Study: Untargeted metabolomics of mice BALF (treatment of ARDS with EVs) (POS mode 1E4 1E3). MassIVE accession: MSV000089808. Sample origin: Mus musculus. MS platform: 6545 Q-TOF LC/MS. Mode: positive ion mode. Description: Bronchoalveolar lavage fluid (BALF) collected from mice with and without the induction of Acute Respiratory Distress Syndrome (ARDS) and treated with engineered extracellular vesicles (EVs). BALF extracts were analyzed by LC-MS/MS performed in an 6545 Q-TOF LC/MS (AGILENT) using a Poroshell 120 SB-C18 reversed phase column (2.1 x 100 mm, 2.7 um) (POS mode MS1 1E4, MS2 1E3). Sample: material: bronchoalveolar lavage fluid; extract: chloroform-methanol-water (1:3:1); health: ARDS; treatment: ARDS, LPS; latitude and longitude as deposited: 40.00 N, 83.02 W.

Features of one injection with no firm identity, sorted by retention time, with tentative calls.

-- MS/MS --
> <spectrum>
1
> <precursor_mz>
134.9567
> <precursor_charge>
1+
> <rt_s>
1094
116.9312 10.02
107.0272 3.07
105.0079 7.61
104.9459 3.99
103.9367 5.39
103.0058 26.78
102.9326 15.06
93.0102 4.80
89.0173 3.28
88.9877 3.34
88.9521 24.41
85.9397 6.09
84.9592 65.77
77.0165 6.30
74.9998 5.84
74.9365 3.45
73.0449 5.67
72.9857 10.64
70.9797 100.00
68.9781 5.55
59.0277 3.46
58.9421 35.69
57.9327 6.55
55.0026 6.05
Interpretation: Likely inorganic or metal-containing ion. Confidence 0.80.

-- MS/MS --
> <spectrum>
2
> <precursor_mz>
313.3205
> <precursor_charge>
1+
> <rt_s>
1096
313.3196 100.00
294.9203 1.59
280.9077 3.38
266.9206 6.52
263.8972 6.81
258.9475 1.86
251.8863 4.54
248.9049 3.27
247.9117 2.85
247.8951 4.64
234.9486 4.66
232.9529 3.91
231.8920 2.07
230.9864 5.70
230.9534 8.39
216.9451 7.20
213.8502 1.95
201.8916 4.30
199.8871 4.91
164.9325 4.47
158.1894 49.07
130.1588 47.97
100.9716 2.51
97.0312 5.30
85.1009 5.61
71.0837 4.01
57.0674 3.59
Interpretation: Ion C19H41N2O+, likely [M+H]+ of C19H40N2O; structure open. Confidence 0.73.
Peak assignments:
313.3196 C19H41N2O+ (precursor)
158.1894 C10H24N+
130.1588 C8H20N+
85.1009 C6H13+

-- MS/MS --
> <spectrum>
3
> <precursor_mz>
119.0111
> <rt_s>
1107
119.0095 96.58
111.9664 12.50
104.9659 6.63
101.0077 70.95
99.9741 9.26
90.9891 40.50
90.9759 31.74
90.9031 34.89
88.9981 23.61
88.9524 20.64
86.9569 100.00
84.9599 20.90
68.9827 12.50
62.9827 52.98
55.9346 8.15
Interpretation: Likely inorganic or metal-containing ion. Confidence 0.80.

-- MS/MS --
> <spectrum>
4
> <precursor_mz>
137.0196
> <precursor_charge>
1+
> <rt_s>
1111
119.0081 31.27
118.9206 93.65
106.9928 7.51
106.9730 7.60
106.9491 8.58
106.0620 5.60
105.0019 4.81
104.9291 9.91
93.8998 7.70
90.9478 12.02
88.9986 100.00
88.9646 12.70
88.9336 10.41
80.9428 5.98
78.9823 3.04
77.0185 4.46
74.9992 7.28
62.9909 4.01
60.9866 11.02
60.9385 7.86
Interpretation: Likely inorganic or metal-containing ion. Confidence 0.80.

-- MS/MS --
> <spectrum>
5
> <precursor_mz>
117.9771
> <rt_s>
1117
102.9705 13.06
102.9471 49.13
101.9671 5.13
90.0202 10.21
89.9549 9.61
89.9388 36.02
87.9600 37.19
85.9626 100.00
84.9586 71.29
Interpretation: Likely inorganic or metal-containing ion. Confidence 0.80.

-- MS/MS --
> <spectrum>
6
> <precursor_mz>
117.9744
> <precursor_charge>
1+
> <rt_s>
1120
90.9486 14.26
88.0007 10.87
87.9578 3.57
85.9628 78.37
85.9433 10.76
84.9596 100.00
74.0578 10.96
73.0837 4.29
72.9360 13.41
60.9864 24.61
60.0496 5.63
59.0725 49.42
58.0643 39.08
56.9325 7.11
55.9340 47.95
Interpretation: Likely inorganic or metal-containing ion. Confidence 0.80.

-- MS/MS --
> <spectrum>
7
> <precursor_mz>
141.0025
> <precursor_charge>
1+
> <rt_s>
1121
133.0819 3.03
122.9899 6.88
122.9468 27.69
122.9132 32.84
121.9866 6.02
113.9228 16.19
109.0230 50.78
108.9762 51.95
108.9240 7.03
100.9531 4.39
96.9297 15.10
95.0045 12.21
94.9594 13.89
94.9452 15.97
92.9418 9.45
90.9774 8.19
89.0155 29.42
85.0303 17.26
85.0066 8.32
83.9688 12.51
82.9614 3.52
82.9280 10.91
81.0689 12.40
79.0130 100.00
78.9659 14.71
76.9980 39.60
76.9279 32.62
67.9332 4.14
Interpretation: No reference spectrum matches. No formula scored well. Precursor loses CH4O to 108.9762.

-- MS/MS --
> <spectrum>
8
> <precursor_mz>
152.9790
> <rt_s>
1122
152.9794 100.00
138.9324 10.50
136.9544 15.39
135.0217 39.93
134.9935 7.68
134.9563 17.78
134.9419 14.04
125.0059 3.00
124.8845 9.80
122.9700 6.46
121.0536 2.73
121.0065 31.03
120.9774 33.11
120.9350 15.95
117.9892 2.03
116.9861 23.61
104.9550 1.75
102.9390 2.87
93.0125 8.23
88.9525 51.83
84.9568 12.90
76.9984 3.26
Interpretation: Likely inorganic or metal-containing ion. Confidence 0.80.

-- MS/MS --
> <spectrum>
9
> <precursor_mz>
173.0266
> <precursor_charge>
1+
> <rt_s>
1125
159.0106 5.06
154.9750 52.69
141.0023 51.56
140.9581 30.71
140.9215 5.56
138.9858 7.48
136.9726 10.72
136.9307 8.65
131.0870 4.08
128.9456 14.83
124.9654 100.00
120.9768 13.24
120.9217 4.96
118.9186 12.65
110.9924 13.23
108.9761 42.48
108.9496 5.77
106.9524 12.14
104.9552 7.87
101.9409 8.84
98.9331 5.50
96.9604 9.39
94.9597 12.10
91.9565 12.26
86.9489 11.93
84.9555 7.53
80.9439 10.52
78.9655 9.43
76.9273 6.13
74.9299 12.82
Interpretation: Likely inorganic or metal-containing ion. Confidence 0.80.

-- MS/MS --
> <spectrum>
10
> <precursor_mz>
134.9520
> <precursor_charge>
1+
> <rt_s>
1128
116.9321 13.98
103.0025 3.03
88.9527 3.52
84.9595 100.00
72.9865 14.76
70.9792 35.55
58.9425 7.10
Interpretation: Likely inorganic or metal-containing ion. Confidence 0.80.

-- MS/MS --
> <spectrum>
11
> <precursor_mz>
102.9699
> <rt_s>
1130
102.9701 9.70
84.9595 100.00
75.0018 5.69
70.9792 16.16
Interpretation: Likely inorganic or metal-containing ion. Confidence 0.80.

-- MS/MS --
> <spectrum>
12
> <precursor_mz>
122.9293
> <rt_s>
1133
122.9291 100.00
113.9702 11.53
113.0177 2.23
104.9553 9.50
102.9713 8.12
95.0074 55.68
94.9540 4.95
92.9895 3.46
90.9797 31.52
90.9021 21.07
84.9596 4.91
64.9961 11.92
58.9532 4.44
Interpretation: Likely inorganic or metal-containing ion. Confidence 0.80.

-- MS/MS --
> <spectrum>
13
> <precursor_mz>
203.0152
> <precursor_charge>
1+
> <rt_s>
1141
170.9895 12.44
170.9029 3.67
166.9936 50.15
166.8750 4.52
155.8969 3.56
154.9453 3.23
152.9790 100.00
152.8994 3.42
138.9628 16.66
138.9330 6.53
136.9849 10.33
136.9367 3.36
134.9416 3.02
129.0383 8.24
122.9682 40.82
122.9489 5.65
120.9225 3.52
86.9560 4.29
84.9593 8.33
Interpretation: Likely inorganic or metal-containing ion. Confidence 0.80.

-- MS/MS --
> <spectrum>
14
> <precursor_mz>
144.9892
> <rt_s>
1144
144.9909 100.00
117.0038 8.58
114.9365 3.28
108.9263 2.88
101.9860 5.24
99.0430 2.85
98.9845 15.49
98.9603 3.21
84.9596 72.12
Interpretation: Likely inorganic or metal-containing ion. Confidence 0.80.

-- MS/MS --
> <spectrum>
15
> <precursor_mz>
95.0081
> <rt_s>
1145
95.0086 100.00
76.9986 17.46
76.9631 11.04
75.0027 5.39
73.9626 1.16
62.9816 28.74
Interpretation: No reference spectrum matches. No formula scored well. Precursor loses H2O to 76.9986, HF to 75.0027, CH4O to 62.9816.

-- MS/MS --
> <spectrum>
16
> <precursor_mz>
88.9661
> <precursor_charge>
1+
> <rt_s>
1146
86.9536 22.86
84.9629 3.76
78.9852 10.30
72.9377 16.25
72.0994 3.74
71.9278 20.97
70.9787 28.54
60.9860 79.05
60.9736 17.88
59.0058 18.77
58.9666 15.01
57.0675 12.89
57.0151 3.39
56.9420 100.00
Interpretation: Likely inorganic or metal-containing ion. Confidence 0.80.
